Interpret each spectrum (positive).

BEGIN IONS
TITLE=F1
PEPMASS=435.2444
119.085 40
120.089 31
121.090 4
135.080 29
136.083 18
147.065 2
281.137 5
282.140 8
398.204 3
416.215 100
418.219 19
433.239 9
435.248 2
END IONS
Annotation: Mass differences fit NH3 to 418.219. Small ions: 119.085 C9H11+. Formula: undetermined. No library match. Observed at 0.6 min.

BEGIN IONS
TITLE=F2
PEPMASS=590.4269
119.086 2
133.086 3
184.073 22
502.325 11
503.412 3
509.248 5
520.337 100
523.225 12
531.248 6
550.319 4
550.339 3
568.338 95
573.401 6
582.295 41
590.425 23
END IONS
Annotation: Best ion formula, uncertain: C31H60NO9+. This scan alone may not settle the call. Much of the strong signal is not assigned to this ion. Observed at 1.4 min.

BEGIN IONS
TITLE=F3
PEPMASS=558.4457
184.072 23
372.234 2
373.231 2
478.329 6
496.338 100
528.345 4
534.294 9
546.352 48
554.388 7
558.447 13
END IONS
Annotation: Best ion formula, uncertain: C28H62NO9+. The selected precursor is its M+2 isotope peak. Observed at 1.6 min.

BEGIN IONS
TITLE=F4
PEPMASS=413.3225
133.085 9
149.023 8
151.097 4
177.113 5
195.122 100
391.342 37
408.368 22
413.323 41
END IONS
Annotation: Tentatively 2-[2-[2-(2-tetradecoxyethoxy)ethoxy]ethoxy]ethanol, CCCCCCCCCCCCCCOCCOCCOCCOCCO or a related isomer (C22H46O5, [M+Na]+). This ion alone may not settle the call. Observed at 2.6 min.
Peak formulas, by exact mass: 413.323 C22H46NaO5+ precursor; 195.122 C8H19O5+

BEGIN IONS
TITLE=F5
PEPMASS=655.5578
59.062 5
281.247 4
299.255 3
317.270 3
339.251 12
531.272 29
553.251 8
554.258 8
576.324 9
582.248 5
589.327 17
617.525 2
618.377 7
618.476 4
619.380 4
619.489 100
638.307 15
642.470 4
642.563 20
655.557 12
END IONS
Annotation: Best ion formula, uncertain: C38H75N2O6+. This ion alone may not settle the call. Much of the strong signal is not assigned to this ion. Observed at 3.1 min.

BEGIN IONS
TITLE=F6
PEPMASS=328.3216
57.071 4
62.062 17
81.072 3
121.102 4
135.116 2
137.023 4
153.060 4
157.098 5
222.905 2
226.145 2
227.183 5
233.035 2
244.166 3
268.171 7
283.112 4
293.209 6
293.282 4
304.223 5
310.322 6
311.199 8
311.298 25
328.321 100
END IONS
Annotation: Formula: undetermined. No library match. Observed at 3.3 min.

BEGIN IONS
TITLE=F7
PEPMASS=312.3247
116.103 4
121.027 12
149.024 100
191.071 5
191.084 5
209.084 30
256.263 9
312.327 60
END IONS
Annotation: Composition C20H42NO+; not identified further. This scan alone may not settle the call. Much of the strong signal is not assigned to this ion. Observed at 3.8 min.

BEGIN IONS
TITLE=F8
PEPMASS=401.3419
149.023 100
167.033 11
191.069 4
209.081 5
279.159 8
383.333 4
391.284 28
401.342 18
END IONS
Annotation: Composition C27H45O2+; not identified further. Much of the strong signal is not assigned to this ion. Observed at 3.8 min.

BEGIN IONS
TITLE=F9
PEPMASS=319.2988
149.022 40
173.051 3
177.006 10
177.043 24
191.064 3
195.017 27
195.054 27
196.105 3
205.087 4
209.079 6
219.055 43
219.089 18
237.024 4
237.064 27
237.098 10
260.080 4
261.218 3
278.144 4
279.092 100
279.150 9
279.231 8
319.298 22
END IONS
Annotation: Best ion formula, uncertain: C22H39O+. This ion alone may not settle the call. Much of the strong signal is not assigned to this ion. Observed at 3.9 min.

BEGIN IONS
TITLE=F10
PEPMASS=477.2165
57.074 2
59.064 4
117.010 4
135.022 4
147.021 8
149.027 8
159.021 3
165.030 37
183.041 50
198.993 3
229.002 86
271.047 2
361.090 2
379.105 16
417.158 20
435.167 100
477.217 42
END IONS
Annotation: Best ion formula, uncertain: C22H39O7P2+. Likely class: Benzene and substituted derivatives. Observed at 4.0 min.
Peak formulas, by exact mass: 477.217 C22H39O7P2+ precursor; 435.167 C19H33O7P2+ loss of C3H6; 417.158 C19H31O6P2+ loss of C3H8O; 379.105 C15H25O7P2+ loss of C7H14; 229.002 C5H11O6P2+; 165.030 C5H10O4P+; 147.021 C5H8O3P+

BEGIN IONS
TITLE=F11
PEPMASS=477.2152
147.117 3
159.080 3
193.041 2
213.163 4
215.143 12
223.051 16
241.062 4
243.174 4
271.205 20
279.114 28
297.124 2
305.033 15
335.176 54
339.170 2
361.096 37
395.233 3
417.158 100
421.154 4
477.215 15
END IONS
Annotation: Formula candidates: C22H39O7P2+, score 0.16. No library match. Observed at 4.7 min.

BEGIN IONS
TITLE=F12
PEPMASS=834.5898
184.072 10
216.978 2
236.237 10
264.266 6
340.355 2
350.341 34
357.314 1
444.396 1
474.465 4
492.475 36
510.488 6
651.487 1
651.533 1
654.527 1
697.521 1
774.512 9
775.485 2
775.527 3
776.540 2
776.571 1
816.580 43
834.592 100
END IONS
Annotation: Tentatively the lipid Hex2Cer 32:1;O2 (C44H83NO13, [M+H]+). Observed at 5.3 min.
Peak formulas, by exact mass: 834.592 C44H84NO13+ precursor; 816.580 C44H82NO12+ loss of H2O; 774.512 C41H74O13+•; 510.488 C32H64NO3+; 492.475 C32H62NO2+; 474.465 C32H60NO+; 350.341 C23H44NO+; 340.355 C22H46NO+; 236.237 C16H30N+; 184.072 C9H12O4+•

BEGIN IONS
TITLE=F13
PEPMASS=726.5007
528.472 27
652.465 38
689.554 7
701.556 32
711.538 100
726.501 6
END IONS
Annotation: Composition C38H74NNaO8P+; not identified further. This ion alone may not settle the call. Much of the strong signal is not assigned to this ion. Observed at 5.6 min.

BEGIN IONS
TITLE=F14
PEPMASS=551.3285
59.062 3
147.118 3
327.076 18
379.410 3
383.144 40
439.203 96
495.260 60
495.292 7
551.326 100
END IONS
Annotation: Best ion formula, uncertain: C34H48O4P+. This ion alone may not settle the call. Observed at 5.7 min.
Peak formulas, by exact mass: 551.326 C34H48O4P+ precursor; 439.203 C26H32O4P+; 327.076 C18H16O4P+

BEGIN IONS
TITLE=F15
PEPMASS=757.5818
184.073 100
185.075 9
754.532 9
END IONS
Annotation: Probably SM 37:3;O3, C42H81N2O7P, as [M+H]+. Observed at 5.8 min.
Peak formulas, by exact mass: 184.073 C5H15NO4P+

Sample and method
Sample origin: Homo sapiens
Study design: Human plasma lipidomics after dietary interventions: a saturated versus monounsaturated fat diet for 4 weeks, or overfeeding for 2 weeks. Runs are mostly individual plasma samples plus reference pooled samples.
Material: plasma
Project: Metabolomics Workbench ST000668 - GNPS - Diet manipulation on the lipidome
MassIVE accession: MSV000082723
